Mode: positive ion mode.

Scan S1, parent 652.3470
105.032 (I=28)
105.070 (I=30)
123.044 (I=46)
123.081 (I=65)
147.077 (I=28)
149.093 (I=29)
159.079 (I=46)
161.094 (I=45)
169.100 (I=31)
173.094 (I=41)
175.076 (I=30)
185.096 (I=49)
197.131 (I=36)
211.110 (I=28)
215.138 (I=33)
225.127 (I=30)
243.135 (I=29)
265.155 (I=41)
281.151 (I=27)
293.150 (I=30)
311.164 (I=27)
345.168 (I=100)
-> By mass alone: 169.100 C13H13+, 123.081 C8H11O+, 123.044 C7H7O2+, 105.070 C8H9+. RT = 10.5 min

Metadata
Sample origin: Euphorbia myrsinites
Acquired on: Maxis II q-TOF
Study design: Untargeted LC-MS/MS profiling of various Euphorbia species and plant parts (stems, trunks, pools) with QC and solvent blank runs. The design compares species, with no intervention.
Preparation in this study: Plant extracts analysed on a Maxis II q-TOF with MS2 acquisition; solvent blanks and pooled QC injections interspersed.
Title: Various plant parts
Keywords: Euphorbia, LC-MS
